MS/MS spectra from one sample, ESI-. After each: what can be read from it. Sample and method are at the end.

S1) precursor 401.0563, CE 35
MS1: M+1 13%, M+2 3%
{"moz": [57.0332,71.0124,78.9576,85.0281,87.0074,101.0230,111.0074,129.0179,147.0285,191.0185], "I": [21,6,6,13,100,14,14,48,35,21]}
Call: Composition C12H17O15-; not identified further. This ion alone may not settle the call. Retention 514 s.

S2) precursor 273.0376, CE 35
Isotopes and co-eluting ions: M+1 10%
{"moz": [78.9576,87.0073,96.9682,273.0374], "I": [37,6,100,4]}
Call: C7H14O9P-; most likely C7H15O9P as [M-H]-. No structure assigned. Retention 517 s.

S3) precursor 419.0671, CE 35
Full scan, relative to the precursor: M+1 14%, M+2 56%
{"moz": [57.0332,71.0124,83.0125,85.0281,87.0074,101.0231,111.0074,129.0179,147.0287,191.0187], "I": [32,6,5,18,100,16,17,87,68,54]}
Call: Composition C12H19O16-; not identified further. This ion alone may not settle the call. Retention 517 s.

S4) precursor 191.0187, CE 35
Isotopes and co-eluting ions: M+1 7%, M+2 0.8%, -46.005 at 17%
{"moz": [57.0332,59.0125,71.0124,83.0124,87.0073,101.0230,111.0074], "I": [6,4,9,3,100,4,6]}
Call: Composition C6H7O7-; not identified further. Retention 520 s.

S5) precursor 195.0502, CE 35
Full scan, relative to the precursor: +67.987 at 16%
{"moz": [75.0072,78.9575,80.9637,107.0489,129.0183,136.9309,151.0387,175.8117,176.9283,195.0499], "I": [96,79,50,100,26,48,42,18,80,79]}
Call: Composition C6H11O7-; not identified further. This scan alone may not settle the call. Much of the strong signal is not assigned to this ion. Retention 521 s.

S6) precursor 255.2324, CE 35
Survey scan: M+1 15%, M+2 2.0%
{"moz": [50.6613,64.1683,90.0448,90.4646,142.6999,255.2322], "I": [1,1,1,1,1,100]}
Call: Composition C16H31O2-; not identified further. This scan alone may not settle the call. Retention 524 s.

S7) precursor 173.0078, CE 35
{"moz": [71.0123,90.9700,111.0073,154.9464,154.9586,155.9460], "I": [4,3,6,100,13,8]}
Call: Composition C6H5O6-; not identified further. This scan alone may not settle the call. Much of the strong signal is not assigned to this ion. The spectrum may be mixed. Retention 524 s.

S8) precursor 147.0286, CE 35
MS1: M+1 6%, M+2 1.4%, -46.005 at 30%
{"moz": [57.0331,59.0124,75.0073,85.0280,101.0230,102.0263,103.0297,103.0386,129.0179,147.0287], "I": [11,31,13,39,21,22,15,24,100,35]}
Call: Composition C5H7O5-; not identified further. Retention 527 s.

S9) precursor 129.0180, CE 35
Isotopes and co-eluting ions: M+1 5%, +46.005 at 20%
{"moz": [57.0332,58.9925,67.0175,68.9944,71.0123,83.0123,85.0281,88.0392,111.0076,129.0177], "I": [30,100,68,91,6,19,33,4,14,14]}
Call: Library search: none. Formula: undetermined. Mass differences fit H2O to 111.0076, CO2 to 85.0281, CH2O2 to 83.0123. Retention 533 s.

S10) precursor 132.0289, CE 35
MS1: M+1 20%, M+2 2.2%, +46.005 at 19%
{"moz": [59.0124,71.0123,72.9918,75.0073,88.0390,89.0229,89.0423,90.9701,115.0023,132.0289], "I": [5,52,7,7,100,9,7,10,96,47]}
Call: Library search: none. Formula: undetermined. Mass differences fit NH3 to 115.0023, CO2 to 88.0390. Retention 533 s.

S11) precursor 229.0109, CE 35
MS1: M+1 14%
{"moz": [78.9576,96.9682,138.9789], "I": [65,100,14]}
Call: Composition C5H10O8P-; not identified further. This scan alone may not settle the call. Retention 540 s.

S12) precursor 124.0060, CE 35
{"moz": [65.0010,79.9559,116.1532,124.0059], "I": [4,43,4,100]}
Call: Likely inorganic or metal-containing ion. This scan alone may not settle the call. Retention 540 s.

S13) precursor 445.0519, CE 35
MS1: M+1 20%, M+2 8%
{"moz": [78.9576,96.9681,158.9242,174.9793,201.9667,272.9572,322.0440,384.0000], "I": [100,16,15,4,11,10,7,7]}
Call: [M-H]- of C11H20N4O11P2, probably Cdp-ethanolamine, NCCOP(=O)(O)OP(=O)(O)OCC1OC(n2ccc(N)nc2=O)C(O)C1O. Retention 543 s.

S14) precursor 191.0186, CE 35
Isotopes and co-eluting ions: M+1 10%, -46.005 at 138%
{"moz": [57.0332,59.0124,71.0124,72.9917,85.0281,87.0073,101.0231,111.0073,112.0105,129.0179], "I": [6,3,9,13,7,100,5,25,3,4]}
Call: Composition C6H7O7-; not identified further. Retention 547 s.

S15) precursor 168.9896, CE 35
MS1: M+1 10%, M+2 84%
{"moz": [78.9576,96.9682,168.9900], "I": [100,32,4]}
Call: Composition C3H6O6P-; not identified further. Retention 547 s.

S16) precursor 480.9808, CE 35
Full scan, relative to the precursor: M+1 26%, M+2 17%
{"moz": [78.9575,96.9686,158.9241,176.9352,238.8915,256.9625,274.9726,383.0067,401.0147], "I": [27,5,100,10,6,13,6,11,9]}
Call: Tentatively TTP, Cc1cn(C2CC(O)C(COP(=O)(O)OP(=O)(O)OP(=O)(O)O)O2)c(=O)[nH]c1=O (C10H17N2O14P3, [M-H]-). Much of the strong signal is not assigned to this ion. Retention 550 s.

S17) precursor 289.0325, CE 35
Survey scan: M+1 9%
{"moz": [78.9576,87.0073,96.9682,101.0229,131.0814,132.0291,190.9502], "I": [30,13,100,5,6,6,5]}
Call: C7H14O10P-; most likely C7H15O10P as [M-H]-. No structure assigned. Retention 563 s.

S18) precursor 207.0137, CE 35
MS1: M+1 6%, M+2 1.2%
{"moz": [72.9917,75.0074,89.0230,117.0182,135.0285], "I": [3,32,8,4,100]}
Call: Ion formula probably C6H7O8-. This scan alone may not settle the call. Retention 563 s.

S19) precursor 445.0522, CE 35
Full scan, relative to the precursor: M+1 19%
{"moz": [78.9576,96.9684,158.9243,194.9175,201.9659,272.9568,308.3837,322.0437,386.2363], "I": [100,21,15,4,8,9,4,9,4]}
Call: [M-H]- of C11H20N4O11P2, probably Cdp-ethanolamine, NCCOP(=O)(O)OP(=O)(O)OCC1OC(n2ccc(N)nc2=O)C(O)C1O. Retention 570 s.

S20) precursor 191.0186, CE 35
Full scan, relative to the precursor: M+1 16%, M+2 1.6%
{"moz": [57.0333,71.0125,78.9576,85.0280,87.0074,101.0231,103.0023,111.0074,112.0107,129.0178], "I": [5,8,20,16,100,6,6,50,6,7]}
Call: Tentatively Citric acid, O=C(O)CC(O)(CC(=O)O)C(=O)O (C6H8O7, [M-H]-). Retention 573 s.

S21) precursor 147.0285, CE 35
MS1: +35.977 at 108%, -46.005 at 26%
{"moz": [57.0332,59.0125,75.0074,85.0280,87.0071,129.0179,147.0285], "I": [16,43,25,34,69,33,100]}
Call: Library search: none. Formula: undetermined. Mass differences fit H2O to 129.0179, C2H4O2 to 87.0071. Retention 580 s.

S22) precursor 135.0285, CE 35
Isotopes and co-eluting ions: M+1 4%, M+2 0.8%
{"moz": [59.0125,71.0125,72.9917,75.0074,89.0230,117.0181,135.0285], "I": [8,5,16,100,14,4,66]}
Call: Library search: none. Formula: undetermined. Mass differences fit CH2O2 to 89.0230, C2H4O2 to 75.0074. Retention 587 s.

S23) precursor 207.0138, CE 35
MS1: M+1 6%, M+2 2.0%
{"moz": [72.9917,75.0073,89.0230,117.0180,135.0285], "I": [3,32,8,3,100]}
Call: Ion formula probably C6H7O8-. This scan alone may not settle the call. Retention 587 s.

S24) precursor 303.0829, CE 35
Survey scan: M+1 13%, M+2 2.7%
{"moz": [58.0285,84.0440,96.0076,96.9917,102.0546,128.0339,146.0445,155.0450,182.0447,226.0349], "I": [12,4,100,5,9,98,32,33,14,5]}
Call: Likely spaglumic acid, CC(=O)NC(CC(=O)O)C(=O)NC(CCC(=O)O)C(=O)O or a close isomer (C11H16N2O8, [M-H]-). Retention 594 s.

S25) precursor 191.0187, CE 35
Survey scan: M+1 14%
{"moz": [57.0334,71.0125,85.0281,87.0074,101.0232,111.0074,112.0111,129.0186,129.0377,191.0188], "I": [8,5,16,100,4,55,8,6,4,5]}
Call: Tentatively Citric acid, O=C(O)CC(O)(CC(=O)O)C(=O)O (C6H8O7, [M-H]-). Retention 597 s.

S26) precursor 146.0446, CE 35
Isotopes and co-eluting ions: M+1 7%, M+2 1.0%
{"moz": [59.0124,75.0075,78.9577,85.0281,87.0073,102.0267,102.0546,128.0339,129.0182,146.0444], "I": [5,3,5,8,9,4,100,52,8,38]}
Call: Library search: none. Formula: undetermined. Mass differences fit H2O to 128.0339, CO2 to 102.0546. Retention 601 s.

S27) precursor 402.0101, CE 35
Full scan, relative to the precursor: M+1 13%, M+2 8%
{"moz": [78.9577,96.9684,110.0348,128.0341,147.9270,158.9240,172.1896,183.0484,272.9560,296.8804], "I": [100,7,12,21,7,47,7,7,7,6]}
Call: Composition C9H14N3O11P2-; not identified further. This scan alone may not settle the call. Retention 608 s.

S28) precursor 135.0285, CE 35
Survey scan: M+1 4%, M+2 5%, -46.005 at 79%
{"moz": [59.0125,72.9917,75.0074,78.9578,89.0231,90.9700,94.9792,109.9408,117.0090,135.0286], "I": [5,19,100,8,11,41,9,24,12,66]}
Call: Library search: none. Formula: undetermined. Mass differences fit CH2O2 to 89.0231, C2H4O2 to 75.0074. Retention 611 s.

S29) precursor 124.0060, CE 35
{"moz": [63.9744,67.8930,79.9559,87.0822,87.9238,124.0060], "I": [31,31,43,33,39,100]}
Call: Likely inorganic or metal-containing ion. The spectrum may be mixed. Retention 615 s.

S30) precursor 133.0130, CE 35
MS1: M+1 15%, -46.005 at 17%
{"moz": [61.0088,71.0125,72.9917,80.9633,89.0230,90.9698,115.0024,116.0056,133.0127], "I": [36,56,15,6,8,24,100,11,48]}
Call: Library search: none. Formula: undetermined. Mass differences fit H2O to 115.0024, C2H4O2 to 72.9917. Retention 618 s.

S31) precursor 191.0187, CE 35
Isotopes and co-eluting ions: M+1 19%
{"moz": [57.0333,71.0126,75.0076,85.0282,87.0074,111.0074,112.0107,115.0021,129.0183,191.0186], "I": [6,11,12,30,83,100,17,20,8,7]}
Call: Composition C6H7O7-; not identified further. This scan alone may not settle the call. Retention 621 s.

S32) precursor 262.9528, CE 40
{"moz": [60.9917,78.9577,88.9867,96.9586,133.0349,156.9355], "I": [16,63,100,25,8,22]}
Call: Likely inorganic or metal-containing ion. Retention 621 s.

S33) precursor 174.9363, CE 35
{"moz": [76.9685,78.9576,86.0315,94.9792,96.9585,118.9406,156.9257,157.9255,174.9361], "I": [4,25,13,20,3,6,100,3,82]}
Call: Likely inorganic or metal-containing ion. Retention 628 s.

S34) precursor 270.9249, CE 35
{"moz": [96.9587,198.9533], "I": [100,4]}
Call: Likely inorganic or metal-containing ion. Retention 632 s.

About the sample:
Organism: Mus musculus
Acquired on: Thermo Q Exactive Orbitrap
This injection: time: embryonic day 10; material: fetal brain; genotype: wild type dam; treatment: 13C-glucose infusion of dam for 3 hours; health: normal pregnancy (euglycemic)
Title: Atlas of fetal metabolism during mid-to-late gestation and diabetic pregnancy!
